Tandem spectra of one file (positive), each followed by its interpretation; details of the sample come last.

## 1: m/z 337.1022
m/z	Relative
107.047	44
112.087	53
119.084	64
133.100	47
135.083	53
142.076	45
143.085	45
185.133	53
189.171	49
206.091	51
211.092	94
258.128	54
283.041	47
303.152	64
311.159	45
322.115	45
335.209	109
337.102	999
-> Tentative composition C18H18NaO5+. This ion alone may not settle the call. tR 260 s.

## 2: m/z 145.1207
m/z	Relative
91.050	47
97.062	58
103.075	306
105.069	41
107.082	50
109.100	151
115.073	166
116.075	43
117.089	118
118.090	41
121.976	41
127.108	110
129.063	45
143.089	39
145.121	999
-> Ion C8H17O2+, likely [M+H]+ of C8H16O2; structure open. This scan alone may not settle the call. tR 260 s.
Peak formulas, by exact mass: 145.121 precursor | 117.089 C6H13O2+ | 115.073 C6H11O2+ | 109.100 C8H13+ | 103.075 C5H11O2+
Ranked candidates for C8H16O2 [M+H]+: Valproic acid, CCCC(CCC)C(=O)O, p=31% | Methyl heptanoate, CCCCCCC(=O)OC, p=9% | octanoate, CCCCCCCC(=O)O, p=8% | 2-Methylheptanoic acid, CCCCCC(C)C(=O)O, p=6% | 2-Ethylhexanoic acid, CCCCC(CC)C(=O)O, p=5% | other, p=41%

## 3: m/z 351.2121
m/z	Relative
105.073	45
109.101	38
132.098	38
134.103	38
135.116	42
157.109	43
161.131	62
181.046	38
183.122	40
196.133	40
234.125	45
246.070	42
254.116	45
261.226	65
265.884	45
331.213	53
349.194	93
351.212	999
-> Tentative composition C18H32NaO5+. This ion alone may not settle the call. tR 262 s.

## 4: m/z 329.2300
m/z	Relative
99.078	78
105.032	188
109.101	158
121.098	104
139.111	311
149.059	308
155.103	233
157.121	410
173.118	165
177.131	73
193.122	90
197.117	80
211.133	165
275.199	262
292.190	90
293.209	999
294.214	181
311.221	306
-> Tentative composition C18H33O5+. This scan alone may not settle the call. tR 262 s.
Peak formulas, by exact mass: 311.221 C18H31O4+ | 293.209 C18H29O3+ | 275.199 C18H27O2+ | 211.133 C12H19O3+ | 197.117 C11H17O3+ | 173.118 C9H17O3+ | 157.121 C9H17O2+ | 149.059 C9H9O2+ | 139.111 C9H15O+ | 109.101 C8H13+ | 105.032 C7H5O+

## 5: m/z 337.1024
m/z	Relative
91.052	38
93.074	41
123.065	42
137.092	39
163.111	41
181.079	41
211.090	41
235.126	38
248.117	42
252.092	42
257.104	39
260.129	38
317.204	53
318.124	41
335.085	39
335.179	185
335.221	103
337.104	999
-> Tentative composition C18H18NaO5+. This ion alone may not settle the call. tR 263 s.

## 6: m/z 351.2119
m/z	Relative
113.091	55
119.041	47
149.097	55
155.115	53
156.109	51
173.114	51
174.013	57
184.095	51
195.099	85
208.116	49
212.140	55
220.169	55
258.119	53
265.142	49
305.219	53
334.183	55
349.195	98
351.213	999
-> Tentative composition C18H32NaO5+. This ion alone may not settle the call. tR 264 s.

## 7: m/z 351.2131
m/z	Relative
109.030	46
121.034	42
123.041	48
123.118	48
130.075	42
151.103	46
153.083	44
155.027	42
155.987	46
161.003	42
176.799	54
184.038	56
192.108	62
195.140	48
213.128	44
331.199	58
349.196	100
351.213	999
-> Tentative composition C18H32NaO5+. This ion alone may not settle the call. tR 265 s.

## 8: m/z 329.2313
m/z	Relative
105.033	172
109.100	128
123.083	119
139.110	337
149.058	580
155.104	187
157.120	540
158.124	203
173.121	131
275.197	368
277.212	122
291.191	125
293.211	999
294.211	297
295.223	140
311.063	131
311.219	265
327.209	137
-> Tentative composition C18H33O5+. tR 265 s.
Peak formulas, by exact mass: 311.219 C18H31O4+ | 293.211 C18H29O3+ | 275.197 C18H27O2+ | 157.120 C9H17O2+ | 155.104 C9H15O2+ | 149.058 C9H9O2+ | 139.110 C9H15O+ | 109.100 C8H13+ | 105.033 C7H5O+

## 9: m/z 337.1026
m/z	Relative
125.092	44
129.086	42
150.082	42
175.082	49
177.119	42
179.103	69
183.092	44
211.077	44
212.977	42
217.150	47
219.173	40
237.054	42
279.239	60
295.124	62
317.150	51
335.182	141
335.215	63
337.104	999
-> Tentative composition C18H18NaO5+. This ion alone may not settle the call. tR 267 s.

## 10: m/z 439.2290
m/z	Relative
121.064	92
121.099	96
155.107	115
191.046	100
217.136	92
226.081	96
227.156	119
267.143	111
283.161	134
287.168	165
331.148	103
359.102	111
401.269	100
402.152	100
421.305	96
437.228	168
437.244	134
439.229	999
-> Tentative composition C21H36NaO8+. This ion alone may not settle the call. tR 272 s.

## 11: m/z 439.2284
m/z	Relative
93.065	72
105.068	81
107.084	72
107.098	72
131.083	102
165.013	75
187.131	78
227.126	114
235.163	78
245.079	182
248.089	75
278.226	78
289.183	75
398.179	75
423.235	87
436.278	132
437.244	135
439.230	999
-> Tentative composition C21H36NaO8+. This ion alone may not settle the call. tR 276 s.

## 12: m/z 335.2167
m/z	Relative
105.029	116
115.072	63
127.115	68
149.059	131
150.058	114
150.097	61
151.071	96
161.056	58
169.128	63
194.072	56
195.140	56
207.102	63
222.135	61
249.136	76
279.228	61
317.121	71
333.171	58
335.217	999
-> Tentative composition C18H32NaO4+. This ion alone may not settle the call. tR 279 s.

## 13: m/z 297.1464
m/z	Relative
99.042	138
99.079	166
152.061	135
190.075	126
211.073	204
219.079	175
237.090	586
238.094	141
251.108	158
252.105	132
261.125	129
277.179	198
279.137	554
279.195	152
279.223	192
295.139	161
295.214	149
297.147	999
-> Tentative composition C19H21O3+. This spectrum alone may not be enough to confirm it. tR 288 s.
Peak formulas, by exact mass: 297.147 precursor | 279.137 C19H19O2+ | 261.125 C19H17O+ | 251.108 C17H15O2+ | 237.090 C16H13O2+ | 219.079 C16H11O+ | 211.073 C14H11O2+ | 99.079 C6H11O+ | 99.042 C5H7O2+

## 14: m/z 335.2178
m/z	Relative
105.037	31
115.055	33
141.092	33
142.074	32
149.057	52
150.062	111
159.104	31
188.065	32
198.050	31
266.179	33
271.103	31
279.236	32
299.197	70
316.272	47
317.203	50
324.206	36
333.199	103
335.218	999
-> Tentative composition C20H31O4+. This scan alone may not settle the call. tR 288 s.

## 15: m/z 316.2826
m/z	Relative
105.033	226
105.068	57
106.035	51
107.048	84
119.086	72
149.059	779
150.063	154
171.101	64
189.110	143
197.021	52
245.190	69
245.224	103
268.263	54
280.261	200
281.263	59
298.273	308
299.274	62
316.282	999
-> Tentative composition C18H38NO3+. tR 297 s.

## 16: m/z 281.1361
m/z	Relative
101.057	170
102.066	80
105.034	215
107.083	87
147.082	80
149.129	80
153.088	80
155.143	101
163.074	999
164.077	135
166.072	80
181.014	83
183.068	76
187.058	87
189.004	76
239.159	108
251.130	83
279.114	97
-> Tentative composition C15H21O5+. This scan alone may not settle the call. tR 299 s.
Peak formulas, by exact mass: 187.058 C8H11O5+ | 181.014 C8H5O5+ | 163.074 C10H11O2+ | 105.034 C7H5O+ | 101.057 C5H9O2+

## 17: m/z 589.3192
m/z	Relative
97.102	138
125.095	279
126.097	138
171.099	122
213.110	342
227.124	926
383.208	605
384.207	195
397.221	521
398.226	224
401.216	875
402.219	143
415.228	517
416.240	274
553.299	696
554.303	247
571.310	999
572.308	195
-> Tentative composition C29H49O12+. tR 300 s.
Peak formulas, by exact mass: 571.310 C29H47O11+ | 553.299 C29H45O10+ | 415.228 C21H35O8+ | 401.216 C20H33O8+ | 397.221 C21H33O7+ | 383.208 C20H31O7+ | 227.124 C12H19O4+ | 213.110 C11H17O4+ | 171.099 C9H15O3+ | 125.095 C8H13O+ | 97.102 C7H13+

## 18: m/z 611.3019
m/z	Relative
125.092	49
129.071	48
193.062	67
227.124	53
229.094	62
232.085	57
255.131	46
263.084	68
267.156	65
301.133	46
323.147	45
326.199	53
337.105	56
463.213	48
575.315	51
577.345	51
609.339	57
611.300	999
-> Tentative composition C29H48NaO12+. tR 300 s.
Peak formulas, by exact mass: 611.300 precursor | 337.105 C11H22NaO10+ | 255.131 C15H20NaO2+ | 125.092 C6H14NaO+

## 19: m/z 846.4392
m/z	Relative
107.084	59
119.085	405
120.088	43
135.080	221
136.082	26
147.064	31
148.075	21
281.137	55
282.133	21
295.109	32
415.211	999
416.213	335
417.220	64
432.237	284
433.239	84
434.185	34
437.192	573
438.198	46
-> Tentative composition C48H64NO12+. This ion alone may not settle the call. tR 310 s.
Peak formulas, by exact mass: 281.137 C15H21O5+ | 135.080 C9H11O+ | 119.085 C9H11+ | 107.084 C8H11+

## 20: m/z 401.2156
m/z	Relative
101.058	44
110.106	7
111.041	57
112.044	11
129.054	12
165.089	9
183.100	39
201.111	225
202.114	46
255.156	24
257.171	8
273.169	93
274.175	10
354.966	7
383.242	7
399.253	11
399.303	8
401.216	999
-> Tentative composition C20H33O8+. Likely class: Carboxylic acids and derivatives. tR 311 s.
Peak formulas, by exact mass: 401.216 precursor | 273.169 C14H25O5+ | 255.156 C14H23O4+ | 201.111 C10H17O4+ | 183.100 C10H15O3+ | 165.089 C10H13O2+ | 129.054 C6H9O3+ | 101.058 C5H9O2+

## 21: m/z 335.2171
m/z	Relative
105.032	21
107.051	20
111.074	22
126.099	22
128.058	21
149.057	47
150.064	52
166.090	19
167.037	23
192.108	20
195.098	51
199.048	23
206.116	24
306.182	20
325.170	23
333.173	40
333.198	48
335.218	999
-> Tentative composition C18H32NaO4+. This ion alone may not settle the call. tR 312 s.

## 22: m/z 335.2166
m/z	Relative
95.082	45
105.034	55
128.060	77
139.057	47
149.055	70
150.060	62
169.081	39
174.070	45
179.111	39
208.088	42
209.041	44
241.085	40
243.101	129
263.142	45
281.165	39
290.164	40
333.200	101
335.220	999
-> Tentative composition C18H32NaO4+. This ion alone may not settle the call. tR 317 s.

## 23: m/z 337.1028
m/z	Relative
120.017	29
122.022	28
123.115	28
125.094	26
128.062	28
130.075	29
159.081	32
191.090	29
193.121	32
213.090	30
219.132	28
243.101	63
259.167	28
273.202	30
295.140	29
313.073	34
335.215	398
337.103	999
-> The ion is C18H18NaO5+. This ion alone may not settle the call. tR 318 s.

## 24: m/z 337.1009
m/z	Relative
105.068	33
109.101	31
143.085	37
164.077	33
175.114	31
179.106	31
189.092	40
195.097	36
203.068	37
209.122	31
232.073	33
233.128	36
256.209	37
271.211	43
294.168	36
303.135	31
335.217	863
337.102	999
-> Tentative composition C18H18NaO5+. This ion alone may not settle the call. tR 319 s.

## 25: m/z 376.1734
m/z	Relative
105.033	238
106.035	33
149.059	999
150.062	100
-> [M+NH4]+ of C20H22O6, probably Triethylene glycol dibenzoate, O=C(OCCOCCOCCOC(=O)c1ccccc1)c1ccccc1. Likely class: Benzene and substituted derivatives. This scan alone may not settle the call. tR 325 s.
Peak formulas, by exact mass: 149.059 C9H9O2+ | 105.033 C7H5O+ benzoyl
Ranked candidates for C20H22O6 [M+NH4]+: Triethylene glycol dibenzoate, O=C(OCCOCCOCCOC(=O)c1ccccc1)c1ccccc1, p=83% | other, p=17%

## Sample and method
Species: Homo sapiens
MS platform: maXis
Material: skin swab
Title: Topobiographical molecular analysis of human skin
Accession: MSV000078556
